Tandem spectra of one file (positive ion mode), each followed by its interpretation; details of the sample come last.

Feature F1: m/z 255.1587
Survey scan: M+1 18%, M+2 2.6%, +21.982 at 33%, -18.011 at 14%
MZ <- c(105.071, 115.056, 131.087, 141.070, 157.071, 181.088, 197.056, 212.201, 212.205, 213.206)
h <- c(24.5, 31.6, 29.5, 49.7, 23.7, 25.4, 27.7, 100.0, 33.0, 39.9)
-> The ion is C14H23O4+. May be an in-source fragment. Some main peaks are unassigned, so the spectrum may be mixed. Retention 6.8 min. Collision energy 15.

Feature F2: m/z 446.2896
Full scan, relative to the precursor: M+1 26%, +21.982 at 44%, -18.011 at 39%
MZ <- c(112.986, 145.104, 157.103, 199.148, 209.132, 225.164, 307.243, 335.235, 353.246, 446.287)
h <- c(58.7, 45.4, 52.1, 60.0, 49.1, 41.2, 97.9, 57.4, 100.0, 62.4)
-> Assigned ions: 353.246 C24H33O2+, 307.243 C23H31+, 199.148 C15H19+. Ion formula probably C26H40NO5+. Likely class: Steroids and steroid derivatives. (p = 0.84). Retention 6.8 min. Collision energy 15.

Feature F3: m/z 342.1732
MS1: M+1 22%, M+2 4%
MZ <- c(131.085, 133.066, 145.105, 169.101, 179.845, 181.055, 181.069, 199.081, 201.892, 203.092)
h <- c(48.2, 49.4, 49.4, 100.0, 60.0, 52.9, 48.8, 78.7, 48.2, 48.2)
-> Ion formula probably C17H28NO4S+. A better scan would help confirm this. Retention 6.8 min. Collision energy 15.

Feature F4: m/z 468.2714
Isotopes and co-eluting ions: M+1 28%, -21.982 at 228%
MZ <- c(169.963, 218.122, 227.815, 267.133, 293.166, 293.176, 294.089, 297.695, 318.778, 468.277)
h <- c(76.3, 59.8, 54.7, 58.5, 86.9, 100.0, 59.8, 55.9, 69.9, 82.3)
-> Ion formula probably C26H39NNaO5+. Another ion of the same compound would help confirm this. Retention 6.8 min. Collision energy 15.

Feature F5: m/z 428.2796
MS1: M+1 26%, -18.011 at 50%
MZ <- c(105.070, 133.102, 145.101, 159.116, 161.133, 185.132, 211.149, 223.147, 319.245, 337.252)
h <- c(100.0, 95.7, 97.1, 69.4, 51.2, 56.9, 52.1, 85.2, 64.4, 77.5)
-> Ion formula probably C26H38NO4+. (p = 0.60). Retention 6.8 min. Collision energy 15.

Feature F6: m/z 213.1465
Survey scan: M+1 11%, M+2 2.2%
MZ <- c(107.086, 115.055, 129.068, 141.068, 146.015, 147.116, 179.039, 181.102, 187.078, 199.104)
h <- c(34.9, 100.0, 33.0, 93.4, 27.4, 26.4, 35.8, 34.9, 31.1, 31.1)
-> Ion formula probably C12H21O3+. The call may need more than this one scan. Some main peaks are unassigned, so the spectrum may be mixed. Retention 6.8 min. Collision energy 15.

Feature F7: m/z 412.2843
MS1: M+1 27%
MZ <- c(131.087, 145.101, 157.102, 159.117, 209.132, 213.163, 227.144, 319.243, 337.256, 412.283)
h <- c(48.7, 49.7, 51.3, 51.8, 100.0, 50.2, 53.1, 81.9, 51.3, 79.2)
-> Ion formula probably C26H38NO3+. A better scan would help confirm this. (p = 0.81). Retention 6.9 min. Collision energy 15.

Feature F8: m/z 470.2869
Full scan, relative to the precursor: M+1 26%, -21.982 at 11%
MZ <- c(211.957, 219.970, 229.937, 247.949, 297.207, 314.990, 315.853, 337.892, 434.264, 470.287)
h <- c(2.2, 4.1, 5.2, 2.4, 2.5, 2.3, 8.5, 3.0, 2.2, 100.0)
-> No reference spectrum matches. No confident formula. Precursor loses 2 H2O to 434.264. Retention 6.9 min. Collision energy 15.

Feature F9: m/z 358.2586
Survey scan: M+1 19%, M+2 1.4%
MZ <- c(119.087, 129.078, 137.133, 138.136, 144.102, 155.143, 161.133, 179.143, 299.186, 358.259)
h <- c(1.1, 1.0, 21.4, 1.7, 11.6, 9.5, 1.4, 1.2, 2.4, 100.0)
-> C19H36NO5+; most likely C19H35NO5 as [M+H]+. No structure assigned. (p = 0.87). Retention 6.9 min. Collision energy 15.

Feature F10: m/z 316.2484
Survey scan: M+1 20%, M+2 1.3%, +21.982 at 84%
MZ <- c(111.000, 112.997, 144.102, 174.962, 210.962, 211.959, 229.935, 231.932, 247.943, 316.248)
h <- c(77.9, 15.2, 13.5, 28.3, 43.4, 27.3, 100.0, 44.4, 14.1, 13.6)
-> Ion formula probably C17H34NO4+. Some main peaks are unassigned, so the spectrum may be mixed. Retention 6.9 min. Collision energy 15.

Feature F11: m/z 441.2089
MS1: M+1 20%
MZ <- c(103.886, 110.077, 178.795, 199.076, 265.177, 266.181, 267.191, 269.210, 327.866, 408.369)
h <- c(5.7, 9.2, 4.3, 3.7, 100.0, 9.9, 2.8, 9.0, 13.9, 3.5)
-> C20H34NaO9+; most likely C20H34O9 as [M+Na]+. No structure assigned. A better scan would help confirm this. (p = 0.90). Retention 6.9 min. Collision energy 15.

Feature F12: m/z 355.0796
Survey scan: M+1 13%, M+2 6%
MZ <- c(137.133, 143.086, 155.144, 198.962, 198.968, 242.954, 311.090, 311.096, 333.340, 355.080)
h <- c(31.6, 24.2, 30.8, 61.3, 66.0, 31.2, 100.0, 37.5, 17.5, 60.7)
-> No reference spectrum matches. No confident formula. Precursor loses CO2 to 311.090. Low-mass fragments fit 143.086 C11H11+, 137.133 C10H17+. Retention 6.9 min. Collision energy 15.

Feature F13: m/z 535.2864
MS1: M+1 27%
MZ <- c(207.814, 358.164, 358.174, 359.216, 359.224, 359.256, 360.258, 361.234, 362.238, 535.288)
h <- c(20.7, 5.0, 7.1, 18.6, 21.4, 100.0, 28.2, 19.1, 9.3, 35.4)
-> C27H44NaO9+; most likely C27H44O9 as [M+Na]+. No structure assigned. A better scan would help confirm this. (p = 0.92). Retention 6.9 min. Collision energy 15.
Candidates for C27H44O9 [M+Na]+, with the chance of each: Pregnanetriol 3a-O-b-glucuronide, CC(O)C1(O)CCC2C3CCC4CC(OC5OC(C(=O)O)C(O)C(O)C5O)CCC4(C)C3CCC21C (8%); CC(O)C1CCC2C3CC(O)C4CC(OC5OC(C(=O)O)C(O)C(O)C5O)CCC4(C)C3CCC12C (4%); not listed (88%)

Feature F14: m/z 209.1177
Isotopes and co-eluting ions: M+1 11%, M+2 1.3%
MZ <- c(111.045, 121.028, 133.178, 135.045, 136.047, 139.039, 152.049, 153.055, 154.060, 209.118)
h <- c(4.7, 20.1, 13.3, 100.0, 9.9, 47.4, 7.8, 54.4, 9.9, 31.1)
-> Peaks explained: 153.055 C8H9O3+, 139.039 C7H7O3+, 135.045 C8H7O2+, 121.028 C7H5O2+. C12H17O3+; most likely C12H16O3 as [M+H]+. No structure assigned. (p = 0.84). Retention 7.0 min. Collision energy 15.

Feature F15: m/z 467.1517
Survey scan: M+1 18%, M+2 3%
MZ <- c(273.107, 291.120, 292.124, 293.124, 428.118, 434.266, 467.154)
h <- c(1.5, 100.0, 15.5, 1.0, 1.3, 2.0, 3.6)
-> Ion formula probably C20H28NaO11+. (p = 0.63). Retention 7.0 min. Collision energy 15.

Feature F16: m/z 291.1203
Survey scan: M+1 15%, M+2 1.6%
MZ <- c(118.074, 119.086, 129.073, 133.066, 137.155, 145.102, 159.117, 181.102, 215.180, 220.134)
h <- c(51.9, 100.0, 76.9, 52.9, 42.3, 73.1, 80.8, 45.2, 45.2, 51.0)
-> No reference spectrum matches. No confident formula. Low-mass fragments fit 159.117 C12H15+, 145.102 C11H13+, 119.086 C9H11+. Retention 7.0 min. Collision energy 15.

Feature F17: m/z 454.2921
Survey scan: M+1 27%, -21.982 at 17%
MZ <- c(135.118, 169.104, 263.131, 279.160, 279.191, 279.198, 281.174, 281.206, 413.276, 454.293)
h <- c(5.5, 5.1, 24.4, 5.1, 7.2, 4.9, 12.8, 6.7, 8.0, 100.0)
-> The ion is C26H41NNaO4+. Another ion of the same compound would help confirm this. Retention 7.0 min. Collision energy 15.

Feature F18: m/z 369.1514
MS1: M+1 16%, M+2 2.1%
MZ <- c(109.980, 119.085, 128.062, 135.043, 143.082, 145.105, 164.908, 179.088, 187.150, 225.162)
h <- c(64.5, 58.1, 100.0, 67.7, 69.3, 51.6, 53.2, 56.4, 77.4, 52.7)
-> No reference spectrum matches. No confident formula. Retention 7.0 min. Collision energy 15.

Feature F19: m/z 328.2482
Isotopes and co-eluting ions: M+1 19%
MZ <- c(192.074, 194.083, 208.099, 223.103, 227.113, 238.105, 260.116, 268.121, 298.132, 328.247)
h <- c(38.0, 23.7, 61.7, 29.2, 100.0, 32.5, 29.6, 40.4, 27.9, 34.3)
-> Ion formula probably C18H34NO4+. A better scan would help confirm this. Some main peaks are unassigned, so the spectrum may be mixed. Retention 7.1 min. Collision energy 15.

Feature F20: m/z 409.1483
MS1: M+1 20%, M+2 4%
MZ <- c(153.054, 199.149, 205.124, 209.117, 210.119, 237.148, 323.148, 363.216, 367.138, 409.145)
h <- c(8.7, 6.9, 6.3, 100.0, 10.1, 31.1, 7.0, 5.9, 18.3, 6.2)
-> Ion formula probably C20H25O9+. Another ion of the same compound would help confirm this. (p = 0.80). Retention 7.1 min. Collision energy 15.

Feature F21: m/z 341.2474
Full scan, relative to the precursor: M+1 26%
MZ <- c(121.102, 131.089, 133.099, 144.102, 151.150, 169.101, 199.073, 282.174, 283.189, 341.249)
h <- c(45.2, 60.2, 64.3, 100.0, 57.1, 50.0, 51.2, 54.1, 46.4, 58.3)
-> Ion formula probably C23H33O2+. Some main peaks are unassigned, so the spectrum may be mixed. Retention 7.1 min. Collision energy 15.

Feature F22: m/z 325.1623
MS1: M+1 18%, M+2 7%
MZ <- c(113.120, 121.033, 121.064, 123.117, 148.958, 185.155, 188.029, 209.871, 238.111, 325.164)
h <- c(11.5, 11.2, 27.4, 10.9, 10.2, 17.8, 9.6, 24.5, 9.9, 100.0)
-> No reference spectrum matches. No confident formula. Low-mass fragments fit 123.117 C9H15+. Retention 7.2 min. Collision energy 15.

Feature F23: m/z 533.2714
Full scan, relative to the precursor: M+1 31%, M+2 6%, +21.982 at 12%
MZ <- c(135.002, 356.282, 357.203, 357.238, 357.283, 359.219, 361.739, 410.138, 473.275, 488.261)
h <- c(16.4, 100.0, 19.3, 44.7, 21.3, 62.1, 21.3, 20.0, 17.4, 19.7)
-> Ion formula probably C27H42NaO9+. A better scan would help confirm this. Some main peaks are unassigned, so the spectrum may be mixed. Retention 7.2 min. Collision energy 15.

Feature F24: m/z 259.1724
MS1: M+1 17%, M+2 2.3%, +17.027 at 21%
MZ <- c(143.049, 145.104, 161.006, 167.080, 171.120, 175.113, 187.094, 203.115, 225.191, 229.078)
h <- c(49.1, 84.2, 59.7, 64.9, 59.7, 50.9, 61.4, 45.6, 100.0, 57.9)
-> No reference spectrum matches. No confident formula. Retention 7.2 min. Collision energy 15.

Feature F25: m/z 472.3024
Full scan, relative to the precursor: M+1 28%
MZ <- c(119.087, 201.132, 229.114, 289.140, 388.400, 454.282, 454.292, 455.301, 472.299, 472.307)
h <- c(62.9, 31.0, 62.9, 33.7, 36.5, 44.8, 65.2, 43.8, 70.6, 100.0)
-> Ion formula probably C26H43NNaO5+. A better scan would help confirm this. Some main peaks are unassigned, so the spectrum may be mixed. Retention 7.2 min. Collision energy 15.

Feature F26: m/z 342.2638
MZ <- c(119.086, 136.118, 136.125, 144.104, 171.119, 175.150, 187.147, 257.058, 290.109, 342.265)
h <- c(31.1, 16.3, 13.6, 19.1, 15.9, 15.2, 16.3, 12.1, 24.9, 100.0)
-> Ion formula probably C19H36NO4+. A better scan would help confirm this. Retention 7.2 min. Collision energy 15.

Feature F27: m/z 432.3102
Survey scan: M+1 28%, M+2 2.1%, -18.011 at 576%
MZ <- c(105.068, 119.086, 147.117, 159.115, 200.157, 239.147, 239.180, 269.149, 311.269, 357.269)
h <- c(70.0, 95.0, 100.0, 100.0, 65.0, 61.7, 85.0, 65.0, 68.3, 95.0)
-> Main product ions: 239.180 C18H23+, 147.117 C11H15+, 119.086 C9H11+. Ion formula probably C26H42NO4+. Some main peaks are unassigned, so the spectrum may be mixed. Retention 7.2 min. Collision energy 15.

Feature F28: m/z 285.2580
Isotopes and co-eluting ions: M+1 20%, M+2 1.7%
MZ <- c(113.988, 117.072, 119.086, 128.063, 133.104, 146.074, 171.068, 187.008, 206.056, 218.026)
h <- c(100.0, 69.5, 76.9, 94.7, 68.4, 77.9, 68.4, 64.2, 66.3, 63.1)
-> The ion is C21H33+. A better scan would help confirm this. Some main peaks are unassigned, so the spectrum may be mixed. Retention 7.2 min. Collision energy 15.

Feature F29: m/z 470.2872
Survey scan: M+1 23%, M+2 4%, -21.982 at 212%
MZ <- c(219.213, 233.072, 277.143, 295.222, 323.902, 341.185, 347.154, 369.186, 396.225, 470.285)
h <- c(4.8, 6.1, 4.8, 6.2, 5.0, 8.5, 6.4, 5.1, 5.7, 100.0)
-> The ion is C26H41NNaO5+. A better scan would help confirm this. Retention 7.3 min. Collision energy 15.

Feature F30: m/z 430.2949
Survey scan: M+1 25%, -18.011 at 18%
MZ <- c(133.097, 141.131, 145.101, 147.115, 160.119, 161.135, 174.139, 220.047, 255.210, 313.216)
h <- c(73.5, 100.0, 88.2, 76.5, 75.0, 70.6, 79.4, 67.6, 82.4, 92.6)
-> The ion is C26H40NO4+. Another ion of the same compound would help confirm this. Some main peaks are unassigned, so the spectrum may be mixed. Retention 7.3 min. Collision energy 15.

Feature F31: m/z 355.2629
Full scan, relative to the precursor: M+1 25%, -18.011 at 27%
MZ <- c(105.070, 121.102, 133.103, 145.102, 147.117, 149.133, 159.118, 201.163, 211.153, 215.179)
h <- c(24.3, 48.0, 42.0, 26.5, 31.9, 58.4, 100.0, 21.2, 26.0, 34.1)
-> Peaks explained: 159.118 C12H15+, 149.133 C11H17+. Ion formula probably C24H35O2+. (p = 0.82). Retention 7.3 min. Collision energy 15.

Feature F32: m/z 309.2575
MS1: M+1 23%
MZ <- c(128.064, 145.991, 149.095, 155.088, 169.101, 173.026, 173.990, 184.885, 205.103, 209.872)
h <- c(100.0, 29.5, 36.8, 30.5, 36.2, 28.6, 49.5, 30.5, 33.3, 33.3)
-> Ion formula probably C23H33+. May be an in-source fragment. Some main peaks are unassigned, so the spectrum may be mixed. Retention 7.3 min. Collision energy 15.

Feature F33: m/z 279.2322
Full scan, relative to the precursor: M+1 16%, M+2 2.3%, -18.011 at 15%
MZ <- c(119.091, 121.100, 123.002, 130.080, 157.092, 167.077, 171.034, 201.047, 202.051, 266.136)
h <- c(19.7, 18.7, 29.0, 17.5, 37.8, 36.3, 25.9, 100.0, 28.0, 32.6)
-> Ion formula probably C18H31O2+. A better scan would help confirm this. Some main peaks are unassigned, so the spectrum may be mixed. Retention 7.4 min. Collision energy 15.

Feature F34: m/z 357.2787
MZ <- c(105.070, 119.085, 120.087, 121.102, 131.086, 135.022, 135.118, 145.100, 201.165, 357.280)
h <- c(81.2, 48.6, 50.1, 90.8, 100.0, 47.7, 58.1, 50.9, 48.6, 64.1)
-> Peaks explained: 145.100 C11H13+, 135.118 C10H15+, 131.086 C10H11+, 121.102 C9H13+, 119.085 C9H11+, 105.070 C8H9+. Ion formula probably C24H37O2+. The spectrum may be mixed. Retention 7.4 min. Collision energy 15.

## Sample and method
Acquired on: Waters SYNAPT G2-S
